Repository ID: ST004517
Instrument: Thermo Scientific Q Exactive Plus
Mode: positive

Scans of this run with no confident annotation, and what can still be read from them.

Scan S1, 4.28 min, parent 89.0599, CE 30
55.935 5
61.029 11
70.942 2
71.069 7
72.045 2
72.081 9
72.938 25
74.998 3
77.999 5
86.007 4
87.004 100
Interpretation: Ion formula C4H9O2+; adduct and structure open. This scan alone may not settle the call. Some main peaks are unassigned, so the spectrum may be mixed. The spectrum may be mixed.

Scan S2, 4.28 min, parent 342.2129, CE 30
70.066 44
103.039 30 C4H7O3+
147.094 28
151.049 28
279.146 44
297.156 100 C12H25O8+ loss of C2H7N
342.212 76 C14H32NO8+ precursor
Interpretation: Ion formula C14H32NO8+; adduct and structure open. This scan alone may not settle the call.

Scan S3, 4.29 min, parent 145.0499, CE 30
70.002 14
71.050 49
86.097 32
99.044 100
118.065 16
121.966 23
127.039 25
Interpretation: Precursor loses H2O to 127.039, CH2O2 to 99.044, C2H2O3 to 71.050. By mass alone: 127.039 C6H7O3+, 99.044 C5H7O2+, 71.050 C4H7O+. No formula scored well. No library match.

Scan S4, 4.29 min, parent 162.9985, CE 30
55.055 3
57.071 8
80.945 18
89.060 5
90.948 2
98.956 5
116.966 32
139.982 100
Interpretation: Likely inorganic or metal-containing ion. The spectrum may be mixed.

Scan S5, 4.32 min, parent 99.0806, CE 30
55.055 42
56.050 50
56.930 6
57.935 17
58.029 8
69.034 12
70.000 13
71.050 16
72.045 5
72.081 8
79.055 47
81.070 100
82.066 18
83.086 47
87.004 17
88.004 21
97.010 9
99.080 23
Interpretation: Ion C6H11O+, likely [M+H]+ of C6H10O; structure open. The spectrum may be mixed.

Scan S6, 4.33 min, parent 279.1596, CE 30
57.071 13 C4H9+
59.050 6 C3H7O+
70.066 5
81.002 3
84.081 3
86.096 3
87.044 7 C4H7O2+
89.060 3
103.039 16 C4H7O3+
116.070 3
118.902 3
129.937 3
131.070 3
136.076 5
149.024 100 C8H5O3+
219.058 3
Interpretation: Tentatively Dibutyl phthalate, CCCCOC(=O)c1ccccc1C(=O)OCCCC or a related isomer (C16H22O4, [M+H]+). Class: Benzene and substituted derivatives.
Ranked candidates for C16H22O4 [M+H]+: Dibutyl phthalate, CCCCOC(=O)c1ccccc1C(=O)OCCCC: 0.33 | Diisobutyl phthalate, CC(C)COC(=O)c1ccccc1C(=O)OCC(C)C: 0.13 | 2-Methyl butyl propyl phthalate, CCCOC(=O)c1ccccc1C(=O)OCC(C)CC: 0.07 | Octyl hydrogen phthalate, CCCCCCCCOC(=O)c1ccccc1C(=O)O: 0.06 | other: 0.41

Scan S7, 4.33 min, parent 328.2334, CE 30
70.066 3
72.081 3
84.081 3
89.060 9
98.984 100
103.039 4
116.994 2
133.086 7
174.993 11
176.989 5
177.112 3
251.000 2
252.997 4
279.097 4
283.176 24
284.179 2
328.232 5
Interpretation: Tentative composition C14H34NO7+. The call may need more than this one scan. Some main peaks are unassigned, so the spectrum may be mixed.

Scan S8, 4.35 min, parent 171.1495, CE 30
55.055 10 C4H7+
57.070 2
69.070 17 C5H9+
72.045 66 C3H6NO+ loss of C6H13N
83.086 18 C6H11+ loss of C3H8N2O
89.071 92 C3H9N2O+ loss of C6H10
89.940 2
97.065 3
97.101 2
107.950 2
111.081 2
125.060 2
125.132 4
130.967 4
147.957 2
148.977 13
153.055 2
171.149 100 C9H19N2O+ precursor
Interpretation: Ion C9H19N2O+, likely [M+H]+ of C9H18N2O; structure open.
Ranked candidates for C9H18N2O [M+H]+: 3-Cyclohexyl-1,1-dimethylurea, CN(C)C(=O)NC1CCCCC1: 0.27 | other: 0.73

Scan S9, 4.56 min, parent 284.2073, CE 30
57.071 7 C4H9+
60.967 3
71.086 8 C5H11+
87.044 5 C4H7O2+
89.060 84 C4H9O2+
90.063 13
103.039 22 C4H7O3+
113.078 5
124.133 4
133.086 46 C6H13O3+
134.089 6
151.040 5
177.112 8
178.117 4
218.951 5
220.894 5
221.102 5
239.149 100 C10H23O6+ loss of C2H7N
Interpretation: Tentatively 3,6,9,12,15-Pentaoxaheptadecan-1-ol, CCOCCOCCOCCOCCOCCO (C12H26O6, [M+NH4]+). Class: Organooxygen compounds.
Ranked candidates for C12H26O6 [M+NH4]+: 3,6,9,12,15-Pentaoxaheptadecan-1-ol, CCOCCOCCOCCOCCOCCO: 0.52 | other: 0.48

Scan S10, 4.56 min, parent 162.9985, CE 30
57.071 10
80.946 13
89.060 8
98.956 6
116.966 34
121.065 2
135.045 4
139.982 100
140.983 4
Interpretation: Likely inorganic or metal-containing ion.

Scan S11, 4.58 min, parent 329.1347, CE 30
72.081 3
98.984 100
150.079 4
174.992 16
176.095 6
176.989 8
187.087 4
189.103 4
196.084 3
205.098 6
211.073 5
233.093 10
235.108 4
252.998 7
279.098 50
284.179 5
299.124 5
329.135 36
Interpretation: Ion formula C14H21N2O7+; adduct and structure open. This scan alone may not settle the call. Some main peaks are unassigned, so the spectrum may be mixed. The spectrum may be mixed.

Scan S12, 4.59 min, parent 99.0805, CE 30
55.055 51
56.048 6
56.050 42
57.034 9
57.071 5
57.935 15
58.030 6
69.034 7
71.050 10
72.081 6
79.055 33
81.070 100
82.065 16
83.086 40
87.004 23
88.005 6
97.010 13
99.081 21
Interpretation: Ion C6H11O+, likely [M+H]+ of C6H10O; structure open. The spectrum may be mixed.

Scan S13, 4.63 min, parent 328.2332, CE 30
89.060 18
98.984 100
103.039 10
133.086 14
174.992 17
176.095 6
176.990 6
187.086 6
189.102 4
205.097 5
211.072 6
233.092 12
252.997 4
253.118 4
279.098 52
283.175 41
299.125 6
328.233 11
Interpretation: Tentative composition C14H34NO7+. The call may need more than this one scan. Some main peaks are unassigned, so the spectrum may be mixed.

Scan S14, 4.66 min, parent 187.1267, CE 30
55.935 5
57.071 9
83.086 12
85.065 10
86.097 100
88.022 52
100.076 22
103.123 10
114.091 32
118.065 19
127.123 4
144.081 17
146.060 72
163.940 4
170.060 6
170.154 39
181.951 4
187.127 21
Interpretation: Ion formula C9H19N2S+; adduct and structure open. This scan alone may not settle the call. The spectrum may be mixed.

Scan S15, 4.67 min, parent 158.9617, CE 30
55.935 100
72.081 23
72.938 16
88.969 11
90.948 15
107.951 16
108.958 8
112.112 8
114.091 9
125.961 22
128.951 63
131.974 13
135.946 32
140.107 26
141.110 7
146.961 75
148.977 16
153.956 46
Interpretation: Likely inorganic or metal-containing ion.

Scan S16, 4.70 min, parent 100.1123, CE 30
55.019 8
55.055 75 C4H7+ loss of C2H7N
56.050 100 C3H6N+ loss of C3H8
58.029 9
59.050 8
72.045 8
72.081 12 C4H10N+ loss of C2H4
73.029 8
82.065 23
82.074 7
83.013 8
83.049 12
83.086 89 C6H11+ loss of NH3
88.004 11
88.013 5
97.009 12
98.008 9
100.112 22 C6H14N+ precursor
Interpretation: Ion C6H14N+, likely [M+H]+ of C6H13N; structure open. This scan alone may not settle the call. The spectrum may be mixed.
Ranked candidates for C6H13N [M+H]+: Cyclohexylamine, NC1CCCCC1: 0.19 | 4-Methylpiperidine, CC1CCNCC1: 0.08 | Hexamethyleneimine, C1CCCNCC1: 0.03 | other: 0.70

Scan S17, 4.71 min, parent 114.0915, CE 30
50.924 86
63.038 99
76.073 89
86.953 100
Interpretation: Ion formula C6H12NO+; adduct and structure open. Some main peaks are unassigned, so the spectrum may be mixed.

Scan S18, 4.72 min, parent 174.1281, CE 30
56.050 6 C3H6N+
57.070 2 C4H9+
61.011 5
87.044 5
88.022 3
98.060 2
98.984 2
104.053 9
114.091 4
118.065 6 C8H8N+ loss of C4H8
130.032 2
130.065 2 C9H8N+ loss of C3H8
132.081 21 C9H10N+ loss of C3H6
144.082 3 C10H10N+ loss of C2H6
145.089 4 C10H11N+•
158.096 2 C11H12N+ loss of CH4
159.104 6 C11H13N+•
174.128 100 C12H16N+ precursor
Interpretation: Tentatively 2,2,4-Trimethyl-1,2-dihydroquinoline, CC1=CC(C)(C)Nc2ccccc21 (C12H15N, [M+H]+). Class: Quinolines and derivatives.
Ranked candidates for C12H15N [M+H]+: 2,2,4-Trimethyl-1,2-dihydroquinoline, CC1=CC(C)(C)Nc2ccccc21: 0.61 | other: 0.39

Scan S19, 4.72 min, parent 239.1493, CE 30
71.086 3
71.899 3
73.029 10 C3H5O2+
80.113 3
82.877 3
83.085 3
89.060 100 C4H9O2+
90.003 3
93.052 3
95.086 5 C7H11+
126.091 4
130.086 4
133.086 34 C6H13O3+
149.171 4
180.081 3
195.122 7 C8H19O5+ loss of C2H4O
239.146 4 C10H23O6+ precursor
Interpretation: [M+H]+ of C10H22O6, probably pentaethylene glycol, OCCOCCOCCOCCOCCO. Class: Organooxygen compounds.
Ranked candidates for C10H22O6 [M+H]+: pentaethylene glycol, OCCOCCOCCOCCOCCO: 0.84 | other: 0.16

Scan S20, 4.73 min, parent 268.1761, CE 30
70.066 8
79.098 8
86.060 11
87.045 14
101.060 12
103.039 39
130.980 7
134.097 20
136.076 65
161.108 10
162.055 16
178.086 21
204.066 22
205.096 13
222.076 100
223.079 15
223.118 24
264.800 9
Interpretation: Ion formula C11H26NO6+; adduct and structure open. This scan alone may not settle the call.

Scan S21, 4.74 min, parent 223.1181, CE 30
59.050 18 C3H7O+
73.029 69 C3H5O2+
79.055 9 C6H7+
89.060 45 C4H9O2+
93.070 29 C7H9+
103.039 100 C4H7O3+
107.070 8 C4H11O3+
117.055 19 C5H9O3+
121.065 18 C8H9O+
133.086 12 C6H13O3+ loss of C3H6O3
136.076 63
147.066 10 C6H11O4+ loss of C3H8O2
149.023 34
155.975 11
165.055 38
178.086 15
182.081 9
200.973 18
Interpretation: [M+H]+ of C9H18O6, probably 2-[2-[2-(2-hydroxyethoxy)ethoxy]ethoxy]ethyl formate, O=COCCOCCOCCOCCO.
Ranked candidates for C9H18O6 [M+H]+: 2-[2-[2-(2-hydroxyethoxy)ethoxy]ethoxy]ethyl formate, O=COCCOCCOCCOCCO: 0.71 | other: 0.29

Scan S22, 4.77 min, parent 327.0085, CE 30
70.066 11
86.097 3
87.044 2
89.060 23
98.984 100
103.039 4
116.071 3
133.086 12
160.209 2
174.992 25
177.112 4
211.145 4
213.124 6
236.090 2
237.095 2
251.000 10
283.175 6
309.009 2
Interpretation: By mass alone: 89.060 C4H9O2+, 70.066 C4H8N+. No formula scored well. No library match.

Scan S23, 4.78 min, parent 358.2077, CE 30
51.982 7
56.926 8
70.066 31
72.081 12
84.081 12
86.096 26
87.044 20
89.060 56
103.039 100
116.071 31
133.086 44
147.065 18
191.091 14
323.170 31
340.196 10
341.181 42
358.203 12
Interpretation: Reads as magnesium adduct ion (MgC16H33N3O2Cl+).

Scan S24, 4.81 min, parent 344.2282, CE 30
68.882 9
70.066 100
72.081 9
86.097 38
87.044 18 C4H7O2+
88.039 8
89.060 74 C4H9O2+
116.071 28
133.086 36 C6H13O3+
177.112 8 C8H17O4+
185.092 42
201.124 8
213.087 26
229.155 37
237.058 20
239.140 8
326.173 7
327.202 50 C14H31O8+ loss of NH3
Interpretation: Ion formula C14H34NO8+; adduct and structure open. Class: Organooxygen compounds. This scan alone may not settle the call. The spectrum may be mixed.

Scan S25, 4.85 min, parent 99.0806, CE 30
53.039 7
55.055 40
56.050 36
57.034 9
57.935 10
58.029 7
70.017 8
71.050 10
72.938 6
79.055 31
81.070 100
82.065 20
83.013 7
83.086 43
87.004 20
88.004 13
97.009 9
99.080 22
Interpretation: Ion C6H11O+, likely [M+H]+ of C6H10O; structure open. The spectrum may be mixed.
